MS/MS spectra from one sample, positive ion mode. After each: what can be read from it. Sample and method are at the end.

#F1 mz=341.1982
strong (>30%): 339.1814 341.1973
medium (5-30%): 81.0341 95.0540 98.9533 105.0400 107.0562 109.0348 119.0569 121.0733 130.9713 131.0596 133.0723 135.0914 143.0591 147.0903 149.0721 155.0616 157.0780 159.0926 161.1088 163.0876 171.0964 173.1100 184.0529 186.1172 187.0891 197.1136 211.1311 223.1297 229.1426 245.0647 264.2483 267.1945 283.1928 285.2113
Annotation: By mass alone: 135.0914 C8H11N2+. Eluted at 6.0 min.

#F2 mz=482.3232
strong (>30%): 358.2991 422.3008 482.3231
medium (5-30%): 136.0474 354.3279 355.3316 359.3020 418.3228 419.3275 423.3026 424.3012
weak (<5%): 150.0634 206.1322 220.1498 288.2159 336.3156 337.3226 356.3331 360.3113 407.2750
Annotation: Formula candidates: C25H44N3O6+, score 0.11. Mass differences fit C2H4O2 to 422.3008. Eluted at 6.3 min.

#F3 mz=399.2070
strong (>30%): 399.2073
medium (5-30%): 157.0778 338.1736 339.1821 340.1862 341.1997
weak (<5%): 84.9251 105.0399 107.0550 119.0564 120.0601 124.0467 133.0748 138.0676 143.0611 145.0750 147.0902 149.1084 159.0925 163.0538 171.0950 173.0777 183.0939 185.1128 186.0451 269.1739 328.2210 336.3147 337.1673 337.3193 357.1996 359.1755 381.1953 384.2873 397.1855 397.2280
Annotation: Mass differences fit H2O to 381.1953. Eluted at 5.4 min.

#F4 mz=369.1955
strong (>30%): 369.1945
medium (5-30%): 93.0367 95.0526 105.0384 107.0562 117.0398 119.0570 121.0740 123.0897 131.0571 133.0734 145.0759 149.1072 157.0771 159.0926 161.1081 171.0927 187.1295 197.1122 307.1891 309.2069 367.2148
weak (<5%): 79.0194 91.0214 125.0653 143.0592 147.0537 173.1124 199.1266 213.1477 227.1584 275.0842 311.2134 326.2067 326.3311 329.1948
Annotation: By mass alone: 149.1072 C9H13N2+, 145.0759 C9H9N2+. Eluted at 6.7 min.

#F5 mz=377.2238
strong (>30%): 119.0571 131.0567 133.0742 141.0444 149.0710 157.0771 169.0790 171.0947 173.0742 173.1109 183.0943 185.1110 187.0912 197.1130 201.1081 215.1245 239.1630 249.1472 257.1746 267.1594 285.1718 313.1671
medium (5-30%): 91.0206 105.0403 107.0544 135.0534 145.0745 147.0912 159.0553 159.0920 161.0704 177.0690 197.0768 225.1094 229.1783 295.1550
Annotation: By mass alone: 141.0444 C9H5N2+. Eluted at 5.8 min.

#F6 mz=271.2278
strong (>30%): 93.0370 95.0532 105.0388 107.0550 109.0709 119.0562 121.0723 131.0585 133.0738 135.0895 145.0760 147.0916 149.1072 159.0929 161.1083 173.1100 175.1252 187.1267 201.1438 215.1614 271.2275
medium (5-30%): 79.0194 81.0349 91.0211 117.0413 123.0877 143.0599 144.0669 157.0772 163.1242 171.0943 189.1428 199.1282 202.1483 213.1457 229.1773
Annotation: Unknown. Eluted at 6.1 min.

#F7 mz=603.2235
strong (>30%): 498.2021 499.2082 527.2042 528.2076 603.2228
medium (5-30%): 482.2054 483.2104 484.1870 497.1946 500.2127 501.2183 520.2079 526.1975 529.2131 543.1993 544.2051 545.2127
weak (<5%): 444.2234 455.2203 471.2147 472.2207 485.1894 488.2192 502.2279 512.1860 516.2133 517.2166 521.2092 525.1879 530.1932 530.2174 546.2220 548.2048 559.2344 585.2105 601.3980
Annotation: Formula candidates: C33H33F2N4O3S+, score 0.10. Eluted at 7.2 min.

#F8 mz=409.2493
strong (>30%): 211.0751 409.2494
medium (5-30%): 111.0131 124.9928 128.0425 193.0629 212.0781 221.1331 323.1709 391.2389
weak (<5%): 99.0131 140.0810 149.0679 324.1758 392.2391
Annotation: Best ion formula, uncertain: C25H33N2O3+. Confidence 0.83. Eluted at 5.7 min.
Annotated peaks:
  m/z 211.0751 C14H11O2+ loss of C11H22N2O
  m/z 221.1331 C17H17+ loss of C8H16N2O3
  m/z 391.2389 C25H31N2O2+ loss of H2O
  m/z 409.2494 precursor

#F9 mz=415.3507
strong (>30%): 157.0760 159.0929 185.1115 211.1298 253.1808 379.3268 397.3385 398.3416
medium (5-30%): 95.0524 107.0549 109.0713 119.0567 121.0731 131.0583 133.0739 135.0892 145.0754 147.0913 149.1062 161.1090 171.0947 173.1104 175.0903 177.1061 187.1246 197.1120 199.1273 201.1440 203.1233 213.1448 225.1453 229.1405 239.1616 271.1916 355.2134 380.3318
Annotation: Mass differences fit H2O to 397.3385. By mass alone: 157.0760 C10H9N2+. Eluted at 6.2 min.

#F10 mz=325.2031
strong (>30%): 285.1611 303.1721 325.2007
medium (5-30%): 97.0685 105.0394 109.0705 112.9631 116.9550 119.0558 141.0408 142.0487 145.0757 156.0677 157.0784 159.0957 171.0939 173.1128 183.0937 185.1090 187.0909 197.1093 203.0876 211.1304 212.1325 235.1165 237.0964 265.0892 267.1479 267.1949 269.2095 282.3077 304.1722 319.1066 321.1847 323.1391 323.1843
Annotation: By mass alone: 145.0757 C9H9N2+. Eluted at 6.8 min.

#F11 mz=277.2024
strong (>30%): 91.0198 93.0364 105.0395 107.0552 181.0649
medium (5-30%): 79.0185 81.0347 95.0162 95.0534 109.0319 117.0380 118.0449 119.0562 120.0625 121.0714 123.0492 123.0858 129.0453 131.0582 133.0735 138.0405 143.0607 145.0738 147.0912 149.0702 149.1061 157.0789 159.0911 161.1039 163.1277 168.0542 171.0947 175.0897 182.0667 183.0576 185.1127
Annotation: Unassigned. Eluted at 5.1 min.

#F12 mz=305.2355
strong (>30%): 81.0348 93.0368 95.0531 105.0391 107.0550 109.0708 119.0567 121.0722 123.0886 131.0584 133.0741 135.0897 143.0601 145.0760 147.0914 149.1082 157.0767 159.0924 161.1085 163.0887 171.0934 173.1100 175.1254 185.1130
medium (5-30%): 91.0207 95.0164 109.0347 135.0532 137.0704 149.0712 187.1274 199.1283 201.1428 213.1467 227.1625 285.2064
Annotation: By mass alone: 145.0760 C9H9N2+. Eluted at 6.2 min.

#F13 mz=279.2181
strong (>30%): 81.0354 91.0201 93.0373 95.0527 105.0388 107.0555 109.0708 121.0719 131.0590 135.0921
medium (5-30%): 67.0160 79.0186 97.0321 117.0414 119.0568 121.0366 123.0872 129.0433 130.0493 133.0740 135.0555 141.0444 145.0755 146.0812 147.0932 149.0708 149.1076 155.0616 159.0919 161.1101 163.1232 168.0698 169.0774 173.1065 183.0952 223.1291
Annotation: By mass alone: 163.1232 C10H15N2+, 149.1076 C9H13N2+, 135.0921 C8H11N2+. Eluted at 6.9 min.

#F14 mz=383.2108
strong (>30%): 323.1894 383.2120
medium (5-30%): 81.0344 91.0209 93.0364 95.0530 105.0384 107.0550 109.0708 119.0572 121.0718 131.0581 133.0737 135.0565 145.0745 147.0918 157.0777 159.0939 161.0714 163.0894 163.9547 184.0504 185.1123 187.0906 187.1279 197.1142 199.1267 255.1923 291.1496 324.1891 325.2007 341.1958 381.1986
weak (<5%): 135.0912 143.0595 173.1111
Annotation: Mass differences fit C2H4O2 to 323.1894. By mass alone: 135.0912 C8H11N2+. Eluted at 6.0 min.

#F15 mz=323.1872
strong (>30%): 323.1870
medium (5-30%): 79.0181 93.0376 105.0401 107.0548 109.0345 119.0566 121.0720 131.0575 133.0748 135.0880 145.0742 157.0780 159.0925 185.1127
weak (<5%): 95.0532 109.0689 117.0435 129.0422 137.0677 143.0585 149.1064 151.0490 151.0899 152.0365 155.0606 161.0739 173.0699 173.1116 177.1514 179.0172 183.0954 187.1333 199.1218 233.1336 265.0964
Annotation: By mass alone: 155.0606 C10H7N2+, 79.0181 C5H3O+. Eluted at 5.3 min.

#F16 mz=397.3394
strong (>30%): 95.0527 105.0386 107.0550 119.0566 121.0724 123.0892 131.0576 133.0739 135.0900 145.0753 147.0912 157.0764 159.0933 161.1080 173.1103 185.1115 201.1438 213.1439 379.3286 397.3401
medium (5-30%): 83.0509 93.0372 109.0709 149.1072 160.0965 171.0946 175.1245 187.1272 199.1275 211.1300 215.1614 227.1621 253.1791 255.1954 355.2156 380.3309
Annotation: Mass differences fit H2O to 379.3286. By mass alone: 157.0764 C10H9N2+, 149.1072 C9H13N2+. Eluted at 6.2 min.

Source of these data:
Source: Sarcophyton glaucum
Acquired on: maXis
This injection: method: C18 reverse phase, ESI positive, maXis; material: soft coral, dried; setting: marine, 5-30 m depth; extract: dichloromethane-methanol (1:1)
Project: Indonesian Marine Soft Coral in Sabang Island 2020
Repository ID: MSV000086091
